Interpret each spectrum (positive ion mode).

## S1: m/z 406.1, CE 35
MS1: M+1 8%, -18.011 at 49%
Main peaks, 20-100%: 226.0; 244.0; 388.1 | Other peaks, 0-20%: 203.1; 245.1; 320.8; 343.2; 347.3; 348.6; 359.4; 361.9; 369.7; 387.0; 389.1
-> Tentative composition C14H25NNaO11+. The call may need more than this one scan. Elutes at 438 s.

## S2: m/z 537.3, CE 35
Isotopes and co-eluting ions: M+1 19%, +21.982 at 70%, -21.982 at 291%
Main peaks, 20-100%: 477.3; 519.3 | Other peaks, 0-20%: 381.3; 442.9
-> Tentative composition C33H46O4P+. The call may need more than this one scan. Elutes at 1026 s.

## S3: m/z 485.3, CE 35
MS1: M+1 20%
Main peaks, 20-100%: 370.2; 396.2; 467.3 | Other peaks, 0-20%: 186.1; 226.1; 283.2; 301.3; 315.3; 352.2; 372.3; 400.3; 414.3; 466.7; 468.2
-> Tentative composition C21H37N6O7+. The call may need more than this one scan. Confidence 0.57. Elutes at 1812 s.

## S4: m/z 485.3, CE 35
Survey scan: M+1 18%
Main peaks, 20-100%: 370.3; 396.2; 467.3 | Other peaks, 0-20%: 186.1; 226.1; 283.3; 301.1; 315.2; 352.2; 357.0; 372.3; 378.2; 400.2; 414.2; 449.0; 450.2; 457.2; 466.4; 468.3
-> Tentative composition C21H37N6O7+. The call may need more than this one scan. Confidence 0.59. Elutes at 1819 s.

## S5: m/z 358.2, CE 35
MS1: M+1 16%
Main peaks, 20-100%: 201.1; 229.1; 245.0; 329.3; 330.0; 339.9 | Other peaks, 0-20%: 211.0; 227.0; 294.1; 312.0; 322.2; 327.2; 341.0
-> Tentative composition C15H24N3O7+. The call may need more than this one scan. Elutes at 1884 s.

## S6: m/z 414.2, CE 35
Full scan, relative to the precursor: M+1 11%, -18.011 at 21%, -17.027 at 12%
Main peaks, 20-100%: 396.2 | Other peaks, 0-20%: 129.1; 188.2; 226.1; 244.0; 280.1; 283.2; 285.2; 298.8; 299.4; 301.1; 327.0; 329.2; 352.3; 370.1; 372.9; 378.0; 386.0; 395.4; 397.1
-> Tentative composition C18H32N5O6+. The call may need more than this one scan. Elutes at 1911 s.

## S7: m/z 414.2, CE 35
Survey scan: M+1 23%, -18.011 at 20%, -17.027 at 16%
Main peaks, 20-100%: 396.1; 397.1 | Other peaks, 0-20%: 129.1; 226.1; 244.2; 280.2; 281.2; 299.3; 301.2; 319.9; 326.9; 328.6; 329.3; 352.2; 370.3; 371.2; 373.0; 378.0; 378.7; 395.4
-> Tentative composition C18H32N5O6+. The call may need more than this one scan. Elutes at 1931 s.

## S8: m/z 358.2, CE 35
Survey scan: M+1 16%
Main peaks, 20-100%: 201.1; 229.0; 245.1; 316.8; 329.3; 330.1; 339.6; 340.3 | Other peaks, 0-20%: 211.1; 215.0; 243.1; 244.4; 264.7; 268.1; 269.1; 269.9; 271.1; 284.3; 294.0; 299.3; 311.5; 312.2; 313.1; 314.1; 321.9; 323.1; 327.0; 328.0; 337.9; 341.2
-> Tentative composition C15H24N3O7+. The call may need more than this one scan. Elutes at 1950 s.

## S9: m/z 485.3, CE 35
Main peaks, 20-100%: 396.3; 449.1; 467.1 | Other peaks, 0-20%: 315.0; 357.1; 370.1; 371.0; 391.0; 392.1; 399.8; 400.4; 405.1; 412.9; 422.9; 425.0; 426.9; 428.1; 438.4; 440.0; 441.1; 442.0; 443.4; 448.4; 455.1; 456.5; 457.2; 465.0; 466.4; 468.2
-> Tentative composition C21H37N6O7+. The call may need more than this one scan. Elutes at 1959 s.

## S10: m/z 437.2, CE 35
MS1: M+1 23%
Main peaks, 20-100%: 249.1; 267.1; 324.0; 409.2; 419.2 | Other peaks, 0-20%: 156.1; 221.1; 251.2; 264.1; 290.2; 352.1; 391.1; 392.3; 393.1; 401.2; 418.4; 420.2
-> Tentative composition C21H34NaO8+. The call may need more than this one scan. Elutes at 2125 s.

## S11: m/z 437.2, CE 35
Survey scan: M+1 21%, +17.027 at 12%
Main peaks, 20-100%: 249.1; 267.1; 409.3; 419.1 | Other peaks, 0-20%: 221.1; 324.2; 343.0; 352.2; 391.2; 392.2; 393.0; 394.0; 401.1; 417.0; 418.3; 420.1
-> Tentative composition C21H34NaO8+. The call may need more than this one scan. Elutes at 2204 s.

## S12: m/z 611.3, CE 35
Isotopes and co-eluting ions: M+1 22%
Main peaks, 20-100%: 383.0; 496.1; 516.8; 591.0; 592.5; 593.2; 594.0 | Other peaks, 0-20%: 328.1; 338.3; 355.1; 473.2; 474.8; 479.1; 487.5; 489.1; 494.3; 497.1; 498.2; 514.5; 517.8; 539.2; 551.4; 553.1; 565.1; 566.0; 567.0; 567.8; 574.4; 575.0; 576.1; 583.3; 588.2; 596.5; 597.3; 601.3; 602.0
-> Tentative composition C29H48NaO12+. The call may need more than this one scan. Elutes at 2506 s.

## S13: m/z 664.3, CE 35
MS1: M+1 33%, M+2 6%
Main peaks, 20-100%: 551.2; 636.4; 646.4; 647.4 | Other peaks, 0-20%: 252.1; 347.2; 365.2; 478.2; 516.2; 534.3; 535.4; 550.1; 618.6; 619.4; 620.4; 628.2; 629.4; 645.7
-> Tentative composition C38H50NO9+. The call may need more than this one scan. Elutes at 2885 s.

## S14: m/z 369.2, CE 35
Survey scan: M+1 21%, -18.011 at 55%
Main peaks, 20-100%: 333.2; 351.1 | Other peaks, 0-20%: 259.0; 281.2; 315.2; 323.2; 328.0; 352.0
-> Tentative composition C24H33O3+. The call may need more than this one scan. Elutes at 3383 s.

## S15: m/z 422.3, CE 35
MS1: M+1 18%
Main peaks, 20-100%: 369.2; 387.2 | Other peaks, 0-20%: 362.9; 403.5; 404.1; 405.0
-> Tentative composition C24H40NO5+. The call may need more than this one scan. Elutes at 3389 s.

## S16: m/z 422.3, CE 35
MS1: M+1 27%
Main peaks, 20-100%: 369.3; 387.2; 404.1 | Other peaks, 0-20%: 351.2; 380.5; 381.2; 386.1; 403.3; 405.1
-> Tentative composition C24H40NO5+. The call may need more than this one scan. Elutes at 3393 s.

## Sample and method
Species: Homo sapiens
Instrument: Thermo LTQ XL
Fraction: gel slice 10
Treatment: exercise on treadmill
Material: sweat
Method: gel loaded with 175ug_Peptide
This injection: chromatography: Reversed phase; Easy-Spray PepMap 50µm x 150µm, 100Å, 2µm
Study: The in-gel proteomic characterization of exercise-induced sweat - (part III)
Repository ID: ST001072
